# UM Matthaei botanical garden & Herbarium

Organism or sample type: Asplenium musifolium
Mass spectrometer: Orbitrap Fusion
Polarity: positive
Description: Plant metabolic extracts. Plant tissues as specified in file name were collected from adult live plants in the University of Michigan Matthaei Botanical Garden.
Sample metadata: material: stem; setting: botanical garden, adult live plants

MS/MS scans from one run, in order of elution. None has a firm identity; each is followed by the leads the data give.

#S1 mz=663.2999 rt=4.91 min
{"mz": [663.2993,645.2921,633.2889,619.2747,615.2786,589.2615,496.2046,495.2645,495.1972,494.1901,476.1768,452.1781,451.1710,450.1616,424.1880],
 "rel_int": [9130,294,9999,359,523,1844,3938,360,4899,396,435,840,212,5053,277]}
Likely formula C32H48O13 ([M+Na]+, ion C32H48NaO13+). Class: Prenol lipids. Another ion of the same compound would help confirm this.
Assigned peaks: 663.2993 precursor | 633.2889 C31H46NaO12+ (CH2O lost) | 615.2786 C31H44NaO11+ (CH4O2 lost)

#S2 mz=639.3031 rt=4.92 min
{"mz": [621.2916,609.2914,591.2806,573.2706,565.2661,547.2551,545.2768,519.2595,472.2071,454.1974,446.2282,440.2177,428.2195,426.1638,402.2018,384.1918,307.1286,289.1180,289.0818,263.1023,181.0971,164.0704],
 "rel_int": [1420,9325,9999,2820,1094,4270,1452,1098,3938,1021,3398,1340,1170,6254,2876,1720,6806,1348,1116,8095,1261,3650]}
Formula candidates: C33H43N4O9+ (score 0.16, explains 100%). Precursor loses H2O to 621.2916, CH2O to 609.2914.

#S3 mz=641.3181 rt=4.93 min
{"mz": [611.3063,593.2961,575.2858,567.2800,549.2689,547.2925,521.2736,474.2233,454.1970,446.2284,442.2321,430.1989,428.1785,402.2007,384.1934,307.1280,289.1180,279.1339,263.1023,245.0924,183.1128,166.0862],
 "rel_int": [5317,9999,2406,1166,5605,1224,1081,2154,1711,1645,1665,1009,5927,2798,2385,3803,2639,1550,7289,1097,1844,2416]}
Best ion formula, uncertain: C32H49O13+. This scan alone may not settle the call.
Assigned peaks: 611.3063 C31H47O12+ (CH2O lost) | 593.2961 C31H45O11+ (CH4O2 lost) | 575.2858 C31H43O10+ (CH6O3 lost) | 567.2800 C29H43O11+ (C3H6O2 lost) | 549.2689 C29H41O10+ (C3H8O3 lost) | 547.2925 C30H43O9+ (C2H6O4 lost) | 521.2736 C28H41O9+ (C4H8O4 lost) | 474.2233 C26H34O8+• | 446.2284 C25H34O7+• | 430.1989 C24H30O7+• | 384.1934 C23H28O5+•

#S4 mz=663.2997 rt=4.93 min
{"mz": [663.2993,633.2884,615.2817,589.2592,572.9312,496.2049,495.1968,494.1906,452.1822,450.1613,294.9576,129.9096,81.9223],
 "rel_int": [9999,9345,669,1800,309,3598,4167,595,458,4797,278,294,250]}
Likely formula C32H48O13 ([M+Na]+, ion C32H48NaO13+). Class: Prenol lipids. Another ion of the same compound would help confirm this.
Assigned peaks: 663.2993 precursor | 633.2884 C31H46NaO12+ (CH2O lost) | 589.2592 C29H42NaO11+ (C3H6O2 lost)

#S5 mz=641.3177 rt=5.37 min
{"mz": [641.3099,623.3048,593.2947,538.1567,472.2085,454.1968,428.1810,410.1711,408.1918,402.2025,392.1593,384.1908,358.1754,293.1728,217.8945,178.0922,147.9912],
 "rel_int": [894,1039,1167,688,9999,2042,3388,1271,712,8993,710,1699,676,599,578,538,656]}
The ion is C32H49O13+. This scan alone may not settle the call. Some main peaks are unassigned, so the spectrum may be mixed.

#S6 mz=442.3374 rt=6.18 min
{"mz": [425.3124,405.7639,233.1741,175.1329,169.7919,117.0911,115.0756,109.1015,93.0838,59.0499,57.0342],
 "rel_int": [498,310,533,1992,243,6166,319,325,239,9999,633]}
[M+NH4]+ of C21H44O8, probably PPG (7), CC(O)COC(C)COC(C)COC(C)COC(C)COC(C)COC(C)CO. Class: Organooxygen compounds.
Assigned peaks: 425.3124 C21H45O8+ (NH3 lost) | 233.1741 C12H25O4+ | 175.1329 C9H19O3+ | 117.0911 C6H13O2+ | 59.0499 C3H7O+ | 57.0342 C3H5O+
Structure candidates for C21H44O8 [M+NH4]+, most likely first: PPG (7), CC(O)COC(C)COC(C)COC(C)COC(C)COC(C)COC(C)CO (0.86) | CC(O)COCC(C)OCC(C)OCC(C)OCC(C)OCC(C)OCC(C)O (0.03) | not listed (0.11)

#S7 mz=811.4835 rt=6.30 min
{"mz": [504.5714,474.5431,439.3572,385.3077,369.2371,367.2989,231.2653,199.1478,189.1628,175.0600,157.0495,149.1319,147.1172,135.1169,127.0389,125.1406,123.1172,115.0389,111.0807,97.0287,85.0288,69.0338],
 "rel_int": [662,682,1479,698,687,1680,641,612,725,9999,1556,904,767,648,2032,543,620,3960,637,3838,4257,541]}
Likely formula C43H70O14 ([M+H]+, ion C43H71O14+).
Assigned peaks: 439.3572 C30H47O2+ | 367.2989 C26H39O+ | 199.1478 C15H19+ | 175.0600 C7H11O5+ | 157.0495 C7H9O4+ | 149.1319 C11H17+ | 147.1172 C11H15+ | 135.1169 C10H15+ | 127.0389 C6H7O3+ | 123.1172 C9H15+ | 115.0389 C5H7O3+ | 111.0807 C7H11O+ | 97.0287 C5H5O2+ | 85.0288 C4H5O2+ | 69.0338 C4H5O+

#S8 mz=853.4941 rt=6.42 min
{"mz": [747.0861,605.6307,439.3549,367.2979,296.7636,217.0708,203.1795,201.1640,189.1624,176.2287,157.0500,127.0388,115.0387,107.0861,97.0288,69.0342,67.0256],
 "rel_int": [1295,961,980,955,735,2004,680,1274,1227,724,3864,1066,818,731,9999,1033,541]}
Likely formula C45H72O15 ([M+H]+, ion C45H73O15+). Class: Steroids and steroid derivatives.
Assigned peaks: 439.3549 C30H47O2+ | 367.2979 C26H39O+ | 217.0708 C9H13O6+ | 203.1795 C15H23+ | 201.1640 C15H21+ | 157.0500 C7H9O4+ | 127.0388 C6H7O3+ | 115.0387 C5H7O3+ | 107.0861 C8H11+ | 97.0288 C5H5O2+ | 69.0342 C4H5O+

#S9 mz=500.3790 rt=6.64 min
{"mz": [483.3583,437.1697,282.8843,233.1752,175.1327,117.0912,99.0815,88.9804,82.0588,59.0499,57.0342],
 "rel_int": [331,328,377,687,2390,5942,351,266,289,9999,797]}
[M+NH4]+ of C24H50O9, probably PPG (8), CC(O)COC(C)COC(C)COC(C)COC(C)COC(C)COC(C)COC(C)CO.
Assigned peaks: 233.1752 C12H25O4+ | 175.1327 C9H19O3+ | 117.0912 C6H13O2+ | 59.0499 C3H7O+ | 57.0342 C3H5O+
Structure candidates for C24H50O9 [M+NH4]+, most likely first: PPG (8), CC(O)COC(C)COC(C)COC(C)COC(C)COC(C)COC(C)COC(C)CO (0.72) | CC(O)COC(C)COC(C)COC(C)COCC(C)OCC(C)OCC(C)OCC(C)O (0.06) | not listed (0.22)

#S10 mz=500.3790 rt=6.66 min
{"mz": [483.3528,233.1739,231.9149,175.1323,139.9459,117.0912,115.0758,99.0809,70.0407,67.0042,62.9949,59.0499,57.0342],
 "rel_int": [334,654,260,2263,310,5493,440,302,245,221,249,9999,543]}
[M+NH4]+ of C24H50O9, probably PPG (8), CC(O)COC(C)COC(C)COC(C)COC(C)COC(C)COC(C)COC(C)CO. Class: Organooxygen compounds.
Assigned peaks: 233.1739 C12H25O4+ | 175.1323 C9H19O3+ | 117.0912 C6H13O2+ | 115.0758 C6H11O2+ | 59.0499 C3H7O+ | 57.0342 C3H5O+
Structure candidates for C24H50O9 [M+NH4]+, most likely first: PPG (8), CC(O)COC(C)COC(C)COC(C)COC(C)COC(C)COC(C)COC(C)CO (0.72) | CC(O)COC(C)COC(C)COC(C)COCC(C)OCC(C)OCC(C)OCC(C)O (0.06) | not listed (0.22)

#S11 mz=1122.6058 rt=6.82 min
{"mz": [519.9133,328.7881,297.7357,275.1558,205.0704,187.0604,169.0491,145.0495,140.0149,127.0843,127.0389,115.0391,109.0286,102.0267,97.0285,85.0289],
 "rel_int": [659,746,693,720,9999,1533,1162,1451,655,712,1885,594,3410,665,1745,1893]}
Likely formula C54H88O23 ([M+NH4]+, ion C54H92NO23+).
Assigned peaks: 205.0704 C8H13O6+ | 187.0604 C8H11O5+ | 169.0491 C8H9O4+ | 145.0495 C6H9O4+ | 127.0389 C6H7O3+ | 115.0391 C5H7O3+ | 109.0286 C6H5O2+ | 97.0285 C5H5O2+ | 85.0289 C4H5O2+
Structure candidates for C54H88O23 [M+NH4]+, most likely first: CC1(C)CCC2(C(=O)OC3OC(CO)C(O)C(O)C3OC3OC(CO)C(O)C(O)C3OC3OC(COC4OC(CO)C(O)C(O)C4O)C(O)C(O)C3O)CCC3(C)C(=CCC4C5(C)CCC(O)C(C)(C)C5CCC43C)C2C1 (0.13) | Calenduloside D, CC1(C)CCC2(C(=O)OC3OC(CO)C(O)C(O)C3O)CCC3(C)C(=CCC4C5(C)CCC(OC6OC(CO)C(O)C(OC7OC(CO)C(O)C(O)C7O)C6OC6OC(CO)C(O)C(O)C6O)C(C)(C)C5CCC43C)C2C1 (0.13) | 3-(Rha(1-2)Glu(1-2)Glu-28-Glu Hederagenin (NMR), CC1OC(OC2C(OC3C(OC4CCC5(C)C(CCC6(C)C5CC=C5C7CC(C)(C)CCC7(C(=O)OC7OC(CO)C(O)C(O)C7O)CCC56C)C4(C)CO)OC(CO)C(O)C3O)OC(CO)C(O)C2O)C(O)C(O)C1O (0.06) | CC1(C)CCC2(C(=O)OC3OC(COC4OC(CO)C(O)C(O)C4OC4OC(COC5OC(CO)C(O)C(O)C5O)C(O)C(O)C4O)C(O)C(O)C3O)CCC3(C)C(=CCC4C5(C)CCC(O)C(C)(C)C5CCC43C)C2C1 (0.04) | CC1(C)CCC2(C(=O)OC3OC(COC4OC(COC5OC(CO)C(O)C(O)C5O)C(O)C(O)C4O)C(O)C(OC4OC(CO)C(O)C(O)C4O)C3O)CCC3(C)C(=CCC4C5(C)CCC(O)C(C)(C)C5CCC43C)C2C1 (0.04) | not listed (0.60)

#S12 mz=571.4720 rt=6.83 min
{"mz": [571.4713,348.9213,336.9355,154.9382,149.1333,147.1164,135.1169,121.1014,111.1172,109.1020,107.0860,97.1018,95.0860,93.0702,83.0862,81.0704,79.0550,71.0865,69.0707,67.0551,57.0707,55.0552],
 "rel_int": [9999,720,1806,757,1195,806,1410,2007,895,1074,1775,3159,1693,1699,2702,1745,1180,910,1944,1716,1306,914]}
Best ion formula, uncertain: C37H63O4+.
Assigned peaks: 571.4713 precursor | 149.1333 C11H17+ | 147.1164 C11H15+ | 135.1169 C10H15+ | 121.1014 C9H13+ | 111.1172 C8H15+ | 109.1020 C8H13+ | 107.0860 C8H11+ | 97.1018 C7H13+ | 95.0860 C7H11+ | 93.0702 C7H9+ | 83.0862 C6H11+ | 81.0704 C6H9+ | 79.0550 C6H7+ | 71.0865 C5H11+ | 69.0707 C5H9+ | 67.0551 C5H7+ | 57.0707 C4H9+ | 55.0552 C4H7+

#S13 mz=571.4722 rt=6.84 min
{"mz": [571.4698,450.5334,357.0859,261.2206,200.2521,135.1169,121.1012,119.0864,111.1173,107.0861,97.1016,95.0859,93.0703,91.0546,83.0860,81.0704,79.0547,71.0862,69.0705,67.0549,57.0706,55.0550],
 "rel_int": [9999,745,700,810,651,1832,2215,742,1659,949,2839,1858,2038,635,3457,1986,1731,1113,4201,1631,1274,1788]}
Best ion formula, uncertain: C37H63O4+.
Assigned peaks: 571.4698 precursor | 261.2206 C18H29O+ | 135.1169 C10H15+ | 121.1012 C9H13+ | 119.0864 C9H11+ | 111.1173 C8H15+ | 107.0861 C8H11+ | 97.1016 C7H13+ | 95.0859 C7H11+ | 93.0703 C7H9+ | 91.0546 C7H7+ | 83.0860 C6H11+ | 81.0704 C6H9+ | 79.0547 C6H7+ | 71.0862 C5H11+ | 69.0705 C5H9+ | 67.0549 C5H7+ | 57.0706 C4H9+ | 55.0550 C4H7+

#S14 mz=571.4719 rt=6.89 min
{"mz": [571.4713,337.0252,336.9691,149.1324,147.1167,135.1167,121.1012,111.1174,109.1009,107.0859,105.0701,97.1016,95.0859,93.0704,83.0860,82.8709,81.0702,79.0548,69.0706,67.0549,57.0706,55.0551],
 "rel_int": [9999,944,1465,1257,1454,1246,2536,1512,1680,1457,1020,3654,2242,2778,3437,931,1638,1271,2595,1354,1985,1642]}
Best ion formula, uncertain: C37H63O4+.
Assigned peaks: 571.4713 precursor | 149.1324 C11H17+ | 147.1167 C11H15+ | 135.1167 C10H15+ | 121.1012 C9H13+ | 111.1174 C8H15+ | 109.1009 C8H13+ | 107.0859 C8H11+ | 105.0701 C8H9+ | 97.1016 C7H13+ | 95.0859 C7H11+ | 93.0704 C7H9+ | 83.0860 C6H11+ | 81.0702 C6H9+ | 79.0548 C6H7+ | 69.0706 C5H9+ | 67.0549 C5H7+ | 57.0706 C4H9+ | 55.0551 C4H7+

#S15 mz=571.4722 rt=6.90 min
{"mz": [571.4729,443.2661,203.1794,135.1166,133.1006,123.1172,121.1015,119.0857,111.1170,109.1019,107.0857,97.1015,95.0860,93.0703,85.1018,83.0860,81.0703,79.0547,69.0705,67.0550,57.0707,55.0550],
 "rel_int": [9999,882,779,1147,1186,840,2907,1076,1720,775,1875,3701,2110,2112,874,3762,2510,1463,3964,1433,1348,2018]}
Best ion formula, uncertain: C37H63O4+.
Assigned peaks: 571.4729 precursor | 203.1794 C15H23+ | 135.1166 C10H15+ | 133.1006 C10H13+ | 123.1172 C9H15+ | 121.1015 C9H13+ | 119.0857 C9H11+ | 111.1170 C8H15+ | 109.1019 C8H13+ | 107.0857 C8H11+ | 97.1015 C7H13+ | 95.0860 C7H11+ | 93.0703 C7H9+ | 85.1018 C6H13+ | 83.0860 C6H11+ | 81.0703 C6H9+ | 79.0547 C6H7+ | 69.0705 C5H9+ | 67.0550 C5H7+ | 57.0707 C4H9+ | 55.0550 C4H7+
